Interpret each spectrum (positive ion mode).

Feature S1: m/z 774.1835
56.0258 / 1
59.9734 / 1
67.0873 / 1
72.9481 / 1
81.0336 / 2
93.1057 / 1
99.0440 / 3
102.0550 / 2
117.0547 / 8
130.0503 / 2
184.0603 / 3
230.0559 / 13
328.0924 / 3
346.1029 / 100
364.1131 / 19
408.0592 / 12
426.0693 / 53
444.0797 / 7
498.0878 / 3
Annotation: Tentatively CC(OP(=O)(O)OCC(O)C(O)C(O)Cn1c2cc(=O)ccc-2cc2c(O)nc(O)nc21)C(=O)NC(CCC(=O)NC(CCC(=O)O)C(=O)O)C(=O)O (C29H36N5O18P, [M+H]+). Class: Carboxylic acids and derivatives. Estimated probability 0.54. Retention 2.7 min.
Peak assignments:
- 408.0592 = C16H15N3O8P+
- 346.1029 = C16H16N3O6+
- 230.0559 = C11H8N3O3+
- 117.0547 = C5H9O3+
Ranked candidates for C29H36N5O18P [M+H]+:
- CC(OP(=O)(O)OCC(O)C(O)C(O)Cn1c2cc(=O)ccc-2cc2c(O)nc(O)nc21)C(=O)NC(CCC(=O)NC(CCC(=O)O)C(=O)O)C(=O)O 0.54
- something else 0.46

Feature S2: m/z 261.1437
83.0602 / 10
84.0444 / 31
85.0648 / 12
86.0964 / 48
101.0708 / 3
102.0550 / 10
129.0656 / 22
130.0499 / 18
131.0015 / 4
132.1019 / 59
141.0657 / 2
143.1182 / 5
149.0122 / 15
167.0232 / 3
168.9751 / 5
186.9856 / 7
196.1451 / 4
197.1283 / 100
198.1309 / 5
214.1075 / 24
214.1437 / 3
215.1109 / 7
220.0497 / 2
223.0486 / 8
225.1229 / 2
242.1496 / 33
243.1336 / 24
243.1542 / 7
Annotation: C11H21N2O5+; most likely C11H20N2O5 as [M+H]+. No structure assigned. Class: Carboxylic acids and derivatives. This scan alone may not settle the call. Estimated probability 0.92. Retention 2.4 min.
Peak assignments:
- 243.1336 = C11H19N2O4+ (loss of H2O)
- 214.1075 = C10H16NO4+ (loss of CH5NO)
- 197.1283 = C10H17N2O2+ (loss of CH2O2 + H2O)
- 143.1182 = C7H15N2O+
- 132.1019 = C6H14NO2+
- 130.0499 = C5H8NO3+
- 129.0656 = C5H9N2O2+
- 102.0550 = C4H8NO2+
- 86.0964 = C5H12N+
- 85.0648 = C5H9O+
- 84.0444 = C4H6NO+
- 83.0602 = C4H7N2+
Ranked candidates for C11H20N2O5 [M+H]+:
- glutamylisoleucine, CCC(C)C(NC(=O)C(N)CCC(=O)O)C(=O)O 0.07
- gamma-Glu-Ile, CCC(C)C(NC(=O)CCC(N)C(=O)O)C(=O)O 0.04
- Glu-Leu, CC(C)CC(NC(=O)C(N)CCC(=O)O)C(=O)O 0.04
- something else 0.85

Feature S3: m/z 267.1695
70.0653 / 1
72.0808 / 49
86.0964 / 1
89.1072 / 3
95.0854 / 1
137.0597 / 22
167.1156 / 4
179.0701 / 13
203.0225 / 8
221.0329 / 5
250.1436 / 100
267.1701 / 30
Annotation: Likely COc1cc(CCC(=O)NCCCCN)ccc1O (C14H22N2O3, [M+H]+). Class: Phenols. Estimated probability 0.76. Retention 2.6 min.
Peak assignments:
- 267.1701 = C14H23N2O3+ precursor
- 250.1436 = C14H20NO3+ (loss of NH3)
- 179.0701 = C10H11O3+ (piece *C(=O)CCc1ccc(O)c(OC)c1)
- 137.0597 = C8H9O2+ (piece *Cc1ccc(O)c(OC)c1)
- 72.0808 = C4H10N+ (piece *CCCCN)
Ranked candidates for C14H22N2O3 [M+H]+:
- COc1cc(CCC(=O)NCCCCN)ccc1O 0.76
- something else 0.24

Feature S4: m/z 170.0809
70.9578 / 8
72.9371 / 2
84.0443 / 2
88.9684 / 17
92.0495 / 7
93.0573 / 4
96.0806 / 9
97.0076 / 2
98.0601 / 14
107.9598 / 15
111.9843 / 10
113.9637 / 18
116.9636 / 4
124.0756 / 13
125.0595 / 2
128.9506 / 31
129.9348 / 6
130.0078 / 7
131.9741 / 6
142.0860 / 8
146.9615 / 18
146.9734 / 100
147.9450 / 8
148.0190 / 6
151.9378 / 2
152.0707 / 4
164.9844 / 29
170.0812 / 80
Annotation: Ion formula C8H12NO3+; adduct and structure open. Another ion of the same compound would help confirm this. Retention 2.1 min.

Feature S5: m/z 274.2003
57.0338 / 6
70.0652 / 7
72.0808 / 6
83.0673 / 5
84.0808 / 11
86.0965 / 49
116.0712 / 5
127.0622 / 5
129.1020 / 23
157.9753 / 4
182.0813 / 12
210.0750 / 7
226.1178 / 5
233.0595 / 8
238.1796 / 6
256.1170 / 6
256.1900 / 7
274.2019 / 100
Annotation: Best ion formula, uncertain: C14H28NO4+. Estimated probability 0.77. Retention 2.5 min.
Peak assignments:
- 274.2019 = C14H28NO4+ precursor
- 256.1900 = C14H26NO3+ (loss of H2O)
- 238.1796 = C14H24NO2+ (loss of 2 H2O)
- 116.0712 = C5H10NO2+
- 86.0965 = C5H12N+
- 84.0808 = C5H10N+
- 72.0808 = C4H10N+
- 70.0652 = C4H8N+
- 57.0338 = C3H5O+

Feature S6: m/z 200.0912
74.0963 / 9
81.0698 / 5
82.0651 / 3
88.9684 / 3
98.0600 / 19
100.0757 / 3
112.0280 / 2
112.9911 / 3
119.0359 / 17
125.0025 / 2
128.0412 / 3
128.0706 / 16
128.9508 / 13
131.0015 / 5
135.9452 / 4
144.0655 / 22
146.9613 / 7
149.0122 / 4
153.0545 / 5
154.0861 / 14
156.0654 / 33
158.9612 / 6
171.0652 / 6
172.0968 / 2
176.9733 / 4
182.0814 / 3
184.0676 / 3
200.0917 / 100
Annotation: Best ion formula, uncertain: C9H14NO4+. Estimated probability 0.69. Retention 1.9 min.
Peak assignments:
- 200.0917 = C9H14NO4+ precursor
- 182.0814 = C9H12NO3+ (loss of H2O)
- 172.0968 = C8H14NO3+ (loss of CO)
- 171.0652 = C8H11O4+ (loss of CH3N)
- 156.0654 = C7H10NO3+ (loss of C2H4O)
- 154.0861 = C8H12NO2+ (loss of CH2O2)
- 153.0545 = C8H9O3+ (loss of CH5NO)
- 144.0655 = C6H10NO3+ (loss of C3H4O)
- 128.0706 = C6H10NO2+ (loss of C3H4O2)
- 119.0359 = C7H5NO+•
- 100.0757 = C5H10NO+
- 98.0600 = C5H8NO+
- 82.0651 = C5H8N+
- 81.0698 = C6H9+

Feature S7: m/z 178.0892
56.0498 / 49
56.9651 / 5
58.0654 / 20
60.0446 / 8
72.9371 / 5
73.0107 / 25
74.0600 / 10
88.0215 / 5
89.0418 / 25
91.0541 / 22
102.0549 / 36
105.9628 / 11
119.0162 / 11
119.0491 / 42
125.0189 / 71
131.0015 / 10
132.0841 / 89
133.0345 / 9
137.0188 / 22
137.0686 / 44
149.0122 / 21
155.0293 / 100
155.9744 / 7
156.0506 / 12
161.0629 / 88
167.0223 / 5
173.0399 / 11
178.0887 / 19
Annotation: Ion formula C7H16NO2S+; adduct and structure open. Class: Carboxylic acids and derivatives. Estimated probability 0.98. Retention 2.6 min.
Peak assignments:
- 178.0887 = C7H16NO2S+ precursor
- 161.0629 = C7H13O2S+ (loss of NH3)
- 132.0841 = C6H14NS+ (loss of CH2O2)
- 119.0162 = C4H7O2S+ (loss of C3H9N)
- 102.0549 = C4H8NO2+ (loss of C3H8S)
- 91.0541 = C7H7+ (loss of H9NO2S)
- 89.0418 = C4H9S+ (loss of C3H7NO2)
- 88.0215 = C3H6NS+ (loss of C4H10O2)
- 74.0600 = C3H8NO+
- 73.0107 = C3H5S+
- 60.0446 = C2H6NO+
- 58.0654 = C3H8N+
- 56.0498 = C3H6N+

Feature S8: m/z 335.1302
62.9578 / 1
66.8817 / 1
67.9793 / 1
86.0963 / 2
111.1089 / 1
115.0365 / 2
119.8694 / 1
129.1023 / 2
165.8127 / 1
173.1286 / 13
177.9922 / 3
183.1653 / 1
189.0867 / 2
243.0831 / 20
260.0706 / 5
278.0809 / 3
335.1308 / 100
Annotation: Low-mass fragments fit 129.1023 C6H13N2O+, 86.0963 C5H12N+. Retention 2.0 min.

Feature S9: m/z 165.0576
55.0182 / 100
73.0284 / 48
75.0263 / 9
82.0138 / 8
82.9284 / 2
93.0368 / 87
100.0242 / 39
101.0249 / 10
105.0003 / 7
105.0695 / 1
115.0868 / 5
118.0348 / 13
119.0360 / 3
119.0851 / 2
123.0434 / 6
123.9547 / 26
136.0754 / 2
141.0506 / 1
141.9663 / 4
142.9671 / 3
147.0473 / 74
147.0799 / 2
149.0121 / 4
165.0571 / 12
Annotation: Candidate ion formulas, none certain: C6H13O3S+, score 0.71. The first would be C6H12O3S as [M+H]+. Under C6H13O3S+: assigned ions: 147.0473 C6H11O2S+, 105.0003 C3H5O2S+, 93.0368 C3H9OS+, 75.0263 C3H7S+, 73.0284 C3H5O2+, 55.0182 C3H3O+. Losses from the precursor: H2O to 147.0473. Retention 2.4 min.

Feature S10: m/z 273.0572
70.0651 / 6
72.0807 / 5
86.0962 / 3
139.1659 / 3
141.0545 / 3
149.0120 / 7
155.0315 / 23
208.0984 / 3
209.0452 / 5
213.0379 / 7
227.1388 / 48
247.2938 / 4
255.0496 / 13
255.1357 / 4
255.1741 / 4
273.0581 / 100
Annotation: Losses from the precursor: C2H4O2 to 213.0379. Low-mass fragments fit 141.0545 C7H9O3+, 72.0807 C4H10N+, 70.0651 C4H8N+. Retention 2.1 min.

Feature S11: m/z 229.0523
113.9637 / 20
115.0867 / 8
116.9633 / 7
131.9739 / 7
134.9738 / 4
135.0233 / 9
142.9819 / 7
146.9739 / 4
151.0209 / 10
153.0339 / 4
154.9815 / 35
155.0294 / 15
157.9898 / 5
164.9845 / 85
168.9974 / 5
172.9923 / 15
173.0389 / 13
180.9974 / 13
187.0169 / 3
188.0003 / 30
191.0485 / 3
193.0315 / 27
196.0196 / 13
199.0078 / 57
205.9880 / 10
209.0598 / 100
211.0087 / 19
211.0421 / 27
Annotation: Losses from the precursor: H2O to 211.0421, 2 H2O to 193.0315. Retention 2.9 min.

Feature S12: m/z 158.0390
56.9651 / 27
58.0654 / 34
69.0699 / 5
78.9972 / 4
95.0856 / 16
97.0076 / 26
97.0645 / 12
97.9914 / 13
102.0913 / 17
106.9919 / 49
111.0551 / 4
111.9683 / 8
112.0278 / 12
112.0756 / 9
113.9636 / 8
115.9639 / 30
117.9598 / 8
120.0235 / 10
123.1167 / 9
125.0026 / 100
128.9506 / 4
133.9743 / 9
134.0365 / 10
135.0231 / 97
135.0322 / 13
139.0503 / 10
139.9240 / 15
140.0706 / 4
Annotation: Low-mass fragments fit 97.0645 C6H9O+, 58.0654 C3H8N+. Retention 2.0 min.

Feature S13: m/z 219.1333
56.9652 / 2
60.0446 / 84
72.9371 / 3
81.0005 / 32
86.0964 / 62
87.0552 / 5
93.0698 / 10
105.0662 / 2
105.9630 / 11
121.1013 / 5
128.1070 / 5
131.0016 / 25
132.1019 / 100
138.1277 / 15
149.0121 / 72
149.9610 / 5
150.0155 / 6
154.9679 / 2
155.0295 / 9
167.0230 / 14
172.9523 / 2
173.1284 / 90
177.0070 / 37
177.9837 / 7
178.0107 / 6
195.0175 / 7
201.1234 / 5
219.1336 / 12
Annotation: [M+H]+ of C9H18N2O4; a weak lead is Serylleucine, CC(C)CC(NC(=O)C(N)CO)C(=O)O or something close to it. Estimated probability 0.62. Retention 2.3 min.
Peak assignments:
- 219.1336 = C9H19N2O4+ precursor
- 201.1234 = C9H17N2O3+ (loss of H2O)
- 173.1284 = C8H17N2O2+ (loss of CH2O2)
- 132.1019 = C6H14NO2+ (loss of C3H5NO2)
- 128.1070 = C7H14NO+ (loss of C2H5NO3)
- 93.0698 = C7H9+
- 87.0552 = C3H7N2O+
- 86.0964 = C5H12N+
- 60.0446 = C2H6NO+
Ranked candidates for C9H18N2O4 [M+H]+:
- Serylleucine, CC(C)CC(NC(=O)C(N)CO)C(=O)O 0.21
- Ser-Ile, CCC(C)C(NC(=O)C(N)CO)C(=O)O 0.04
- something else 0.75

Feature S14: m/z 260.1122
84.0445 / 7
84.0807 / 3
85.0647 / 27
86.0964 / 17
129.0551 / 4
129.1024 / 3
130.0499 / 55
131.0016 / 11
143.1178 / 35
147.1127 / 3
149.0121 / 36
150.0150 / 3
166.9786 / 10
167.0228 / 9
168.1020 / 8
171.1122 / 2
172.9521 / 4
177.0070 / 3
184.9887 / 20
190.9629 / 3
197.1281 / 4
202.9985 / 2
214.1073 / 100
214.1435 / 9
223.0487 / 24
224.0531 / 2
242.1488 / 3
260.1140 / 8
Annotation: C11H18NO6+; most likely C11H17NO6 as [M+H]+. No structure assigned. Class: Carboxylic acids and derivatives. This scan alone may not settle the call. Estimated probability 0.87. Retention 2.3 min.
Peak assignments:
- 260.1140 = C11H18NO6+ precursor
- 214.1073 = C10H16NO4+ (loss of CH2O2)
- 168.1020 = C9H14NO2+ (loss of C2H4O4)
- 130.0499 = C5H8NO3+
- 86.0964 = C5H12N+
- 85.0647 = C5H9O+
- 84.0445 = C4H6NO+

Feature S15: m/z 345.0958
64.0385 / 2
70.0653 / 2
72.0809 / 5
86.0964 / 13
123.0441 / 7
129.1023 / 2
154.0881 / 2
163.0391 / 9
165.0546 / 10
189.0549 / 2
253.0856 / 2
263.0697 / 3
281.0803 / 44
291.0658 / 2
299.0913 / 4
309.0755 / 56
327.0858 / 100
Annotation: Losses from the precursor: H2O to 327.0858, 2 H2O to 309.0755, CH2O2 + H2O to 281.0803. Low-mass fragments fit 123.0441 C7H7O2+, 86.0964 C5H12N+. Retention 3.0 min.

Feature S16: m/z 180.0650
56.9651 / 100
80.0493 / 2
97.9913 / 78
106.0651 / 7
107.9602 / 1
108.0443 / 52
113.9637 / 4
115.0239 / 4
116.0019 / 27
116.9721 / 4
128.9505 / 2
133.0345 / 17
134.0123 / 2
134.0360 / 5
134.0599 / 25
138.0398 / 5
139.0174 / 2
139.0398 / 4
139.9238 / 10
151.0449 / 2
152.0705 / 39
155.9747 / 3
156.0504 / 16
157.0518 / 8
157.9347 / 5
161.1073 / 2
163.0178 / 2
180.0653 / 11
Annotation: Ion formula C9H10NO3+; adduct and structure open. Some main peaks are unassigned, so the spectrum may be mixed. Retention 2.9 min.

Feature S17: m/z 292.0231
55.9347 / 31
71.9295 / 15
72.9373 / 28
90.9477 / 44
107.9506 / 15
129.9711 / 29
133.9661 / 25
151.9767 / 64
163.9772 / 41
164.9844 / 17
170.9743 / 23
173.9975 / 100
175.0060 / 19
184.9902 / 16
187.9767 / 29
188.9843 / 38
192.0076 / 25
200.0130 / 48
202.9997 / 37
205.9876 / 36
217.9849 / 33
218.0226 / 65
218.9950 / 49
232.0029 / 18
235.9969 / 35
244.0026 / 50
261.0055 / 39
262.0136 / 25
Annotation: Probably not a sample metabolite as such: iron adduct ion, FeC9H16O7+. Estimated probability 0.92. Retention 2.6 min.

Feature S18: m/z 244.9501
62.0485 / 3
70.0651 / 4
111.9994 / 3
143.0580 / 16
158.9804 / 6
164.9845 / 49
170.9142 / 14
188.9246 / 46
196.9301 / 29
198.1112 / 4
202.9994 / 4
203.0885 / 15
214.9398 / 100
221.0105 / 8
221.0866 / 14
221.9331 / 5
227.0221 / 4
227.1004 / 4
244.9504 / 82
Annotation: Reads as inorganic or metal-containing ion. Estimated probability 0.80. Retention 1.8 min.

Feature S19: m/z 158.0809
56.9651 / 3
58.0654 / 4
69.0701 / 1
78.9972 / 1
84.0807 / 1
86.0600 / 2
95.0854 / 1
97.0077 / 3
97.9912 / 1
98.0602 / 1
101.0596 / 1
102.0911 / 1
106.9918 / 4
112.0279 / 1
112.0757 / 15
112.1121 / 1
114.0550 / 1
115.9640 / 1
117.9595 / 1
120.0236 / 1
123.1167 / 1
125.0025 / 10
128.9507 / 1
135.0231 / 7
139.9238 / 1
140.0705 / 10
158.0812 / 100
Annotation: Best ion formula, uncertain: C7H12NO3+. This scan alone may not settle the call. Estimated probability 0.64. Retention 2.1 min.
Peak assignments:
- 158.0812 = C7H12NO3+ precursor
- 140.0705 = C7H10NO2+ (loss of H2O)
- 114.0550 = C5H8NO2+ (loss of C2H4O)
- 112.0757 = C6H10NO+ (loss of CH2O2)
- 102.0911 = C5H12NO+ (loss of C2O2)
- 101.0596 = C5H9O2+ (loss of C2H3NO)
- 98.0602 = C5H8NO+ (loss of C2H4O2)
- 86.0600 = C4H8NO+ (loss of C3H4O2)
- 84.0807 = C5H10N+ (loss of C2H2O3)
- 69.0701 = C5H9+ (loss of C2H3NO3)
- 58.0654 = C3H8N+

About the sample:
Sample origin: Pan troglodytes
Acquired on: Q Exactive
Run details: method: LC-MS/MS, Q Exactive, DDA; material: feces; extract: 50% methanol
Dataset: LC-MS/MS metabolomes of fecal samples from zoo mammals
